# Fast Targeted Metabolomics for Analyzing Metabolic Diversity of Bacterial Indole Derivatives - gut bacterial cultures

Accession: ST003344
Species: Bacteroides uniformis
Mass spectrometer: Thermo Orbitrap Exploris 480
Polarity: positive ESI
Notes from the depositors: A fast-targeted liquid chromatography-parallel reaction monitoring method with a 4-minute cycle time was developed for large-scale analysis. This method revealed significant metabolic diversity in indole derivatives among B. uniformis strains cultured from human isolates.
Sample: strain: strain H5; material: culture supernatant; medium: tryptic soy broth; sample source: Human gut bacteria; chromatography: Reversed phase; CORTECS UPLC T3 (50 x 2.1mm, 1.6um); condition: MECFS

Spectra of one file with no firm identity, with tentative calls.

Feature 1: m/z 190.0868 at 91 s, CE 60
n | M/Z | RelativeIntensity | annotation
1 | 44.050 | 12 | C2H6N+
2 | 87.100 | 12 | 
3 | 91.055 | 13 | C7H7+ (C4H5NO2 lost)
4 | 93.045 | 11 | 
5 | 98.097 | 20 | 
6 | 103.055 | 18 | C8H7+ (C3H5NO2 lost)
7 | 105.070 | 100 | C8H9+ (C3H3NO2 lost)
8 | 112.020 | 8 | 
9 | 118.066 | 26 | C8H8N+ (C3H4O2 lost)
10 | 120.081 | 96 | C8H10N+ (C3H2O2 lost)
11 | 133.064 | 11 | 
12 | 134.072 | 21 | 
13 | 144.081 | 40 | C10H10N+ (CH2O2 lost)
14 | 145.076 | 11 | 
15 | 147.080 | 11 | C10H11O+ (HNCO lost)
16 | 162.092 | 11 | C10H12NO+ (CO lost)
17 | 172.076 | 11 | C11H10NO+ (H2O lost)
18 | 190.087 | 16 | C11H12NO2+ precursor
Result: Likely formula C11H11NO2 ([M+H]+, ion C11H12NO2+). (p = 0.83)

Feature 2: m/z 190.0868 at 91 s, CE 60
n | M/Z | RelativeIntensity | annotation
1 | 58.995 | 10 | 
2 | 68.050 | 13 | C4H6N+
3 | 69.070 | 10 | C5H9+
4 | 70.065 | 13 | C4H8N+
5 | 86.097 | 16 | 
6 | 87.100 | 12 | 
7 | 91.055 | 27 | C7H7+ (C4H5NO2 lost)
8 | 93.045 | 12 | 
9 | 98.097 | 17 | 
10 | 103.055 | 14 | C8H7+ (C3H5NO2 lost)
11 | 105.034 | 9 | C7H5O+ (C4H7NO lost)
12 | 105.070 | 88 | C8H9+ (C3H3NO2 lost)
13 | 107.061 | 11 | 
14 | 118.065 | 12 | C8H8N+ (C3H4O2 lost)
15 | 120.072 | 13 | 
16 | 120.081 | 100 | C8H10N+ (C3H2O2 lost)
17 | 130.066 | 9 | C9H8N+ (C2H4O2 lost)
18 | 133.064 | 14 | 
19 | 134.072 | 17 | 
20 | 144.081 | 34 | C10H10N+ (CH2O2 lost)
21 | 145.085 | 10 | 
22 | 147.069 | 10 | C9H9NO+•
23 | 147.079 | 11 | 
24 | 148.087 | 10 | 
25 | 153.846 | 9 | 
26 | 162.055 | 12 | C9H8NO2+ (C2H4 lost)
27 | 162.067 | 12 | 
28 | 162.103 | 10 | 
29 | 172.040 | 10 | 
30 | 190.088 | 14 | C11H12NO2+ precursor
Result: Likely formula C11H11NO2 ([M+H]+, ion C11H12NO2+). (p = 0.82)

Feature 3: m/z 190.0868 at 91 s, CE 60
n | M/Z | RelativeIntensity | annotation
1 | 44.050 | 10 | C2H6N+
2 | 70.065 | 13 | C4H8N+
3 | 86.097 | 7 | 
4 | 87.100 | 14 | 
5 | 91.055 | 22 | C7H7+ (C4H5NO2 lost)
6 | 93.045 | 20 | 
7 | 96.045 | 9 | C5H6NO+ (C6H6O lost)
8 | 103.054 | 16 | C8H7+ (C3H5NO2 lost)
9 | 105.034 | 8 | C7H5O+ (C4H7NO lost)
10 | 105.045 | 8 | 
11 | 105.070 | 94 | C8H9+ (C3H3NO2 lost)
12 | 110.846 | 6 | 
13 | 117.070 | 7 | C9H9+ (C2H3NO2 lost)
14 | 118.066 | 9 | C8H8N+ (C3H4O2 lost)
15 | 119.069 | 11 | 
16 | 120.055 | 8 | 
17 | 120.081 | 100 | C8H10N+ (C3H2O2 lost)
18 | 134.072 | 17 | 
19 | 144.081 | 15 | C10H10N+ (CH2O2 lost)
20 | 145.084 | 12 | 
21 | 162.055 | 10 | C9H8NO2+ (C2H4 lost)
22 | 162.067 | 10 | 
23 | 162.102 | 7 | 
24 | 172.076 | 10 | C11H10NO+ (H2O lost)
25 | 190.088 | 14 | C11H12NO2+ precursor
Result: Likely formula C11H11NO2 ([M+H]+, ion C11H12NO2+). (p = 0.83)

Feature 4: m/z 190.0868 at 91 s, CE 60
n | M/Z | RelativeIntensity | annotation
1 | 44.050 | 15 | C2H6N+
2 | 45.071 | 8 | 
3 | 69.049 | 8 | 
4 | 70.065 | 18 | C4H8N+
5 | 87.100 | 16 | 
6 | 90.888 | 7 | 
7 | 91.054 | 20 | C7H7+ (C4H5NO2 lost)
8 | 93.045 | 14 | 
9 | 103.055 | 25 | C8H7+ (C3H5NO2 lost)
10 | 105.034 | 16 | C7H5O+ (C4H7NO lost)
11 | 105.070 | 100 | C8H9+ (C3H3NO2 lost)
12 | 107.061 | 14 | 
13 | 116.050 | 10 | C8H6N+ (C3H6O2 lost)
14 | 117.070 | 8 | C9H9+ (C2H3NO2 lost)
15 | 118.066 | 21 | C8H8N+ (C3H4O2 lost)
16 | 118.989 | 7 | 
17 | 120.081 | 96 | C8H10N+ (C3H2O2 lost)
18 | 121.084 | 8 | 
19 | 126.056 | 7 | C6H8NO2+ (C5H4 lost)
20 | 127.022 | 9 | 
21 | 133.064 | 14 | 
22 | 134.072 | 16 | 
23 | 144.081 | 39 | C10H10N+ (CH2O2 lost)
24 | 145.077 | 11 | 
25 | 145.084 | 12 | 
26 | 147.080 | 9 | 
27 | 148.087 | 11 | 
28 | 153.917 | 10 | 
29 | 154.030 | 8 | 
30 | 161.095 | 9 | 
31 | 172.040 | 8 | 
32 | 190.088 | 12 | C11H12NO2+ precursor
Result: Likely formula C11H11NO2 ([M+H]+, ion C11H12NO2+). (p = 0.81)

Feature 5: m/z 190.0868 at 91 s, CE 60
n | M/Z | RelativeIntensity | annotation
1 | 44.028 | 7 | 
2 | 44.050 | 8 | C2H6N+
3 | 68.041 | 8 | 
4 | 70.065 | 14 | C4H8N+
5 | 86.097 | 10 | 
6 | 87.100 | 13 | 
7 | 91.055 | 13 | C7H7+ (C4H5NO2 lost)
8 | 93.045 | 13 | 
9 | 103.055 | 20 | C8H7+ (C3H5NO2 lost)
10 | 105.034 | 9 | C7H5O+ (C4H7NO lost)
11 | 105.070 | 100 | C8H9+ (C3H3NO2 lost)
12 | 118.066 | 13 | C8H8N+ (C3H4O2 lost)
13 | 120.081 | 85 | C8H10N+ (C3H2O2 lost)
14 | 133.065 | 10 | C9H9O+ (C2H3NO lost)
15 | 134.072 | 15 | 
16 | 136.130 | 8 | 
17 | 144.081 | 27 | C10H10N+ (CH2O2 lost)
18 | 145.077 | 9 | 
19 | 147.080 | 9 | C10H11O+ (HNCO lost)
20 | 148.087 | 10 | 
21 | 153.827 | 8 | 
22 | 162.055 | 12 | C9H8NO2+ (C2H4 lost)
23 | 162.103 | 8 | 
Result: Likely formula C11H11NO2 ([M+H]+, ion C11H12NO2+). (p = 0.83)

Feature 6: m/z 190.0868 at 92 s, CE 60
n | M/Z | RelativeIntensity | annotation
1 | 58.045 | 9 | 
2 | 79.054 | 8 | C6H7+
3 | 80.050 | 12 | C5H6N+
4 | 87.100 | 9 | 
5 | 91.054 | 16 | C7H7+ (C4H5NO2 lost)
6 | 93.045 | 20 | 
7 | 98.097 | 10 | 
8 | 105.070 | 100 | C8H9+ (C3H3NO2 lost)
9 | 107.061 | 16 | 
10 | 118.066 | 15 | C8H8N+ (C3H4O2 lost)
11 | 119.069 | 13 | 
12 | 120.081 | 60 | C8H10N+ (C3H2O2 lost)
13 | 134.072 | 24 | 
14 | 144.081 | 21 | C10H10N+ (CH2O2 lost)
15 | 145.077 | 12 | 
16 | 145.085 | 13 | 
17 | 147.080 | 11 | C10H11O+ (HNCO lost)
18 | 153.848 | 9 | 
19 | 161.071 | 9 | 
20 | 161.094 | 7 | 
21 | 162.055 | 12 | C9H8NO2+ (C2H4 lost)
22 | 162.103 | 11 | 
23 | 168.220 | 9 | 
24 | 190.088 | 9 | C11H12NO2+ precursor
Result: Likely formula C11H11NO2 ([M+H]+, ion C11H12NO2+). This scan alone may not settle the call. (p = 0.76)

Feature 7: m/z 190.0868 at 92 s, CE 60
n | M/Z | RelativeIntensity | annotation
1 | 46.060 | 7 | 
2 | 53.039 | 7 | C4H5+
3 | 55.018 | 17 | C3H3O+
4 | 68.050 | 8 | C4H6N+
5 | 70.065 | 13 | C4H8N+
6 | 72.045 | 21 | C3H6NO+
7 | 86.097 | 11 | 
8 | 87.100 | 13 | 
9 | 91.054 | 68 | C7H7+ (C4H5NO2 lost)
10 | 93.045 | 19 | 
11 | 94.029 | 8 | C5H4NO+ (C6H8O lost)
12 | 98.097 | 8 | 
13 | 103.055 | 17 | C8H7+ (C3H5NO2 lost)
14 | 105.070 | 100 | C8H9+ (C3H3NO2 lost)
15 | 117.070 | 12 | C9H9+ (C2H3NO2 lost)
16 | 118.065 | 17 | C8H8N+ (C3H4O2 lost)
17 | 120.081 | 86 | C8H10N+ (C3H2O2 lost)
18 | 121.077 | 8 | 
19 | 122.080 | 9 | 
20 | 130.065 | 9 | C9H8N+ (C2H4O2 lost)
21 | 133.064 | 9 | 
22 | 134.072 | 19 | C9H10O+•
23 | 134.125 | 7 | 
24 | 141.046 | 7 | 
25 | 141.110 | 8 | 
26 | 144.081 | 24 | C10H10N+ (CH2O2 lost)
27 | 153.807 | 7 | 
28 | 153.880 | 8 | 
29 | 162.056 | 13 | C9H8NO2+ (C2H4 lost)
30 | 190.087 | 12 | C11H12NO2+ precursor
Result: Likely formula C11H11NO2 ([M+H]+, ion C11H12NO2+). (p = 0.81)

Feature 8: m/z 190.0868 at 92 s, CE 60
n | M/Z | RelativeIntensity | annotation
1 | 44.050 | 5 | C2H6N+
2 | 52.920 | 5 | 
3 | 55.018 | 21 | C3H3O+
4 | 72.045 | 39 | C3H6NO+
5 | 81.045 | 5 | 
6 | 86.097 | 8 | 
7 | 87.100 | 7 | 
8 | 91.054 | 100 | C7H7+ (C4H5NO2 lost)
9 | 93.045 | 14 | 
10 | 95.060 | 5 | 
11 | 96.045 | 6 | C5H6NO+ (C6H6O lost)
12 | 98.097 | 5 | 
13 | 103.055 | 8 | C8H7+ (C3H5NO2 lost)
14 | 105.045 | 7 | 
15 | 105.070 | 53 | C8H9+ (C3H3NO2 lost)
16 | 117.070 | 8 | C9H9+ (C2H3NO2 lost)
17 | 118.065 | 6 | C8H8N+ (C3H4O2 lost)
18 | 120.081 | 55 | C8H10N+ (C3H2O2 lost)
19 | 121.076 | 8 | 
20 | 133.077 | 4 | 
21 | 134.072 | 12 | C9H10O+•
22 | 134.097 | 4 | C9H12N+ (C2O2 lost)
23 | 136.076 | 5 | C8H10NO+ (C3H2O lost)
24 | 144.081 | 19 | C10H10N+ (CH2O2 lost)
25 | 145.085 | 7 | 
26 | 146.128 | 4 | 
27 | 153.829 | 5 | 
28 | 153.936 | 5 | 
29 | 160.088 | 5 | 
30 | 190.087 | 7 | C11H12NO2+ precursor
Result: Likely formula C11H11NO2 ([M+H]+, ion C11H12NO2+). (p = 0.72)

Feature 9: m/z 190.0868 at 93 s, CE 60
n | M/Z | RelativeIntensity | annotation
1 | 55.018 | 11 | C3H3O+
2 | 67.054 | 7 | C5H7+
3 | 69.034 | 6 | C4H5O+
4 | 72.045 | 14 | C3H6NO+
5 | 72.081 | 8 | 
6 | 79.055 | 8 | C6H7+
7 | 80.050 | 7 | C5H6N+
8 | 86.097 | 9 | 
9 | 91.054 | 56 | C7H7+ (C4H5NO2 lost)
10 | 93.045 | 9 | 
11 | 94.066 | 13 | C6H8N+ (C5H4O2 lost)
12 | 96.045 | 7 | C5H6NO+ (C6H6O lost)
13 | 98.097 | 9 | 
14 | 101.996 | 6 | 
15 | 103.054 | 15 | C8H7+ (C3H5NO2 lost)
16 | 105.034 | 9 | C7H5O+ (C4H7NO lost)
17 | 105.070 | 100 | C8H9+ (C3H3NO2 lost)
18 | 117.070 | 8 | C9H9+ (C2H3NO2 lost)
19 | 118.066 | 14 | C8H8N+ (C3H4O2 lost)
20 | 119.069 | 7 | 
21 | 120.044 | 7 | C7H6NO+ (C4H6O lost)
22 | 120.081 | 72 | C8H10N+ (C3H2O2 lost)
23 | 121.085 | 6 | 
24 | 122.061 | 6 | C7H8NO+ (C4H4O lost)
25 | 133.064 | 11 | 
26 | 133.077 | 11 | 
27 | 134.072 | 17 | 
28 | 137.887 | 6 | 
29 | 144.082 | 14 | C10H10N+ (CH2O2 lost)
30 | 145.077 | 8 | 
31 | 145.084 | 12 | 
32 | 147.080 | 9 | 
33 | 162.055 | 8 | C9H8NO2+ (C2H4 lost)
34 | 162.103 | 9 | 
35 | 190.087 | 14 | C11H12NO2+ precursor
Result: Likely formula C11H11NO2 ([M+H]+, ion C11H12NO2+). (p = 0.79)

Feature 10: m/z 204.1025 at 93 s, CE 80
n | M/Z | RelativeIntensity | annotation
1 | 55.054 | 31 | C4H7+
2 | 56.050 | 45 | C3H6N+
3 | 70.065 | 32 | C4H8N+
4 | 84.045 | 96 | C4H6NO+
5 | 84.081 | 44 | C5H10N+
6 | 91.054 | 47 | C7H7+
7 | 94.066 | 29 | C6H8N+
8 | 103.055 | 43 | C8H7+
9 | 105.070 | 100 | C8H9+ (C4H5NO2 lost)
10 | 115.055 | 46 | C9H7+ (C3H7NO2 lost)
11 | 118.066 | 49 | C8H8N+ (C4H6O2 lost)
12 | 119.074 | 35 | C8H9N+•
13 | 120.045 | 70 | C7H6NO+ (C5H8O lost)
14 | 128.845 | 31 | 
15 | 130.065 | 60 | C9H8N+ (C3H6O2 lost)
16 | 153.961 | 25 | 
Result: Tentative composition C12H14NO2+. This scan alone may not settle the call. (p = 0.77)

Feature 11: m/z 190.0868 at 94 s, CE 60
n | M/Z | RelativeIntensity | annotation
1 | 70.065 | 12 | C4H8N+
2 | 72.081 | 7 | 
3 | 79.055 | 8 | C6H7+
4 | 80.997 | 7 | C4HO2+
5 | 87.100 | 12 | 
6 | 91.055 | 14 | C7H7+ (C4H5NO2 lost)
7 | 93.045 | 15 | 
8 | 95.061 | 10 | 
9 | 98.097 | 9 | 
10 | 103.055 | 11 | C8H7+ (C3H5NO2 lost)
11 | 105.070 | 100 | C8H9+ (C3H3NO2 lost)
12 | 117.070 | 9 | C9H9+ (C2H3NO2 lost)
13 | 118.066 | 14 | C8H8N+ (C3H4O2 lost)
14 | 119.069 | 10 | 
15 | 120.056 | 8 | 
16 | 120.081 | 87 | C8H10N+ (C3H2O2 lost)
17 | 134.072 | 20 | 
18 | 141.838 | 7 | 
19 | 144.081 | 18 | C10H10N+ (CH2O2 lost)
20 | 145.077 | 7 | 
21 | 147.080 | 10 | C10H11O+ (HNCO lost)
22 | 148.088 | 6 | 
23 | 162.067 | 11 | C10H10O2+•
24 | 162.103 | 9 | 
25 | 190.087 | 6 | C11H12NO2+ precursor
Result: Likely formula C11H11NO2 ([M+H]+, ion C11H12NO2+). (p = 0.83)

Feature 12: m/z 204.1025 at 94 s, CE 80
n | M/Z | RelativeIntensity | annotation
1 | 56.050 | 46 | C3H6N+
2 | 68.050 | 36 | C4H6N+
3 | 70.065 | 59 | C4H8N+
4 | 79.054 | 32 | C6H7+
5 | 80.050 | 72 | C5H6N+
6 | 81.045 | 40 | 
7 | 84.045 | 50 | C4H6NO+
8 | 91.055 | 100 | C7H7+
9 | 103.054 | 64 | C8H7+
10 | 105.070 | 78 | C8H9+ (C4H5NO2 lost)
11 | 107.060 | 29 | 
12 | 115.055 | 55 | C9H7+ (C3H7NO2 lost)
13 | 118.066 | 55 | C8H8N+ (C4H6O2 lost)
14 | 120.081 | 38 | C8H10N+ (C4H4O2 lost)
15 | 122.061 | 32 | C7H8NO+ (C5H6O lost)
16 | 130.065 | 87 | C9H8N+ (C3H6O2 lost)
17 | 131.068 | 29 | 
18 | 132.081 | 39 | C9H10N+ (C3H4O2 lost)
19 | 144.081 | 51 | C10H10N+ (C2H4O2 lost)
20 | 153.812 | 45 | 
21 | 153.821 | 35 | 
22 | 158.097 | 62 | C11H12N+ (CH2O2 lost)
23 | 161.084 | 31 | C10H11NO+•
24 | 188.082 | 33 | 
Result: Tentative composition C12H14NO2+. This scan alone may not settle the call. (p = 0.81)

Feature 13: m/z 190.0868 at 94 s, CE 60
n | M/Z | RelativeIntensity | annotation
1 | 57.065 | 6 | 
2 | 68.050 | 8 | C4H6N+
3 | 70.065 | 11 | C4H8N+
4 | 72.901 | 7 | 
5 | 79.054 | 11 | C6H7+
6 | 81.045 | 22 | 
7 | 86.097 | 8 | 
8 | 87.100 | 14 | 
9 | 91.029 | 26 | 
10 | 91.054 | 20 | C7H7+ (C4H5NO2 lost)
11 | 93.036 | 7 | 
12 | 93.045 | 12 | 
13 | 93.070 | 9 | C7H9+ (C4H3NO2 lost)
14 | 95.061 | 8 | 
15 | 96.045 | 19 | C5H6NO+ (C6H6O lost)
16 | 98.097 | 13 | 
17 | 103.055 | 16 | C8H7+ (C3H5NO2 lost)
18 | 105.070 | 100 | C8H9+ (C3H3NO2 lost)
19 | 117.070 | 20 | C9H9+ (C2H3NO2 lost)
20 | 118.065 | 7 | C8H8N+ (C3H4O2 lost)
21 | 119.069 | 12 | 
22 | 120.072 | 12 | 
23 | 120.081 | 93 | C8H10N+ (C3H2O2 lost)
24 | 122.117 | 7 | 
25 | 133.064 | 8 | 
26 | 134.072 | 21 | 
27 | 134.097 | 7 | C9H12N+ (C2O2 lost)
28 | 144.081 | 21 | C10H10N+ (CH2O2 lost)
29 | 145.077 | 6 | 
30 | 145.085 | 11 | 
31 | 147.080 | 12 | 
32 | 148.087 | 9 | 
33 | 162.092 | 7 | C10H12NO+ (CO lost)
34 | 172.040 | 7 | 
35 | 190.088 | 14 | C11H12NO2+ precursor
Result: Likely formula C11H11NO2 ([M+H]+, ion C11H12NO2+). (p = 0.81)

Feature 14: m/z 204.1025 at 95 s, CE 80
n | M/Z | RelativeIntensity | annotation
1 | 46.990 | 29 | 
2 | 53.039 | 27 | C4H5+
3 | 56.050 | 41 | C3H6N+
4 | 68.050 | 33 | C4H6N+
5 | 69.070 | 51 | C5H9+
6 | 70.065 | 50 | C4H8N+
7 | 84.081 | 42 | C5H10N+
8 | 91.055 | 63 | C7H7+
9 | 92.050 | 29 | C6H6N+
10 | 96.045 | 57 | C5H6NO+
11 | 103.054 | 33 | C8H7+
12 | 105.045 | 29 | 
13 | 105.070 | 72 | C8H9+ (C4H5NO2 lost)
14 | 105.075 | 27 | 
15 | 118.065 | 60 | C8H8N+ (C4H6O2 lost)
16 | 119.036 | 33 | C7H5NO+•
17 | 120.081 | 36 | C8H10N+ (C4H4O2 lost)
18 | 130.066 | 81 | C9H8N+ (C3H6O2 lost)
19 | 131.069 | 31 | 
20 | 136.062 | 100 | 
21 | 153.982 | 23 | 
22 | 164.056 | 26 | 
Result: Tentative composition C12H14NO2+. This scan alone may not settle the call. (p = 0.72)

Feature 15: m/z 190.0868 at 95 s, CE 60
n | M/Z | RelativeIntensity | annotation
1 | 44.024 | 7 | 
2 | 57.053 | 7 | 
3 | 62.927 | 6 | 
4 | 68.050 | 7 | C4H6N+
5 | 70.065 | 10 | C4H8N+
6 | 72.081 | 9 | 
7 | 81.045 | 9 | 
8 | 87.100 | 8 | 
9 | 91.029 | 9 | 
10 | 91.055 | 16 | C7H7+ (C4H5NO2 lost)
11 | 93.045 | 11 | 
12 | 96.045 | 13 | C5H6NO+ (C6H6O lost)
13 | 98.097 | 9 | 
14 | 103.055 | 17 | C8H7+ (C3H5NO2 lost)
15 | 105.070 | 100 | C8H9+ (C3H3NO2 lost)
16 | 117.070 | 10 | C9H9+ (C2H3NO2 lost)
17 | 118.065 | 13 | C8H8N+ (C3H4O2 lost)
18 | 119.069 | 8 | 
19 | 120.056 | 9 | 
20 | 120.072 | 9 | 
21 | 120.081 | 73 | C8H10N+ (C3H2O2 lost)
22 | 133.064 | 7 | 
23 | 133.151 | 6 | 
24 | 134.072 | 9 | 
25 | 144.045 | 8 | C9H6NO+ (C2H6O lost)
26 | 144.081 | 40 | C10H10N+ (CH2O2 lost)
27 | 145.085 | 11 | 
28 | 147.080 | 8 | C10H11O+ (HNCO lost)
29 | 162.056 | 10 | C9H8NO2+ (C2H4 lost)
30 | 162.067 | 14 | 
31 | 162.103 | 9 | 
32 | 175.111 | 7 | 
33 | 190.088 | 10 | C11H12NO2+ precursor
Result: Likely formula C11H11NO2 ([M+H]+, ion C11H12NO2+). (p = 0.82)
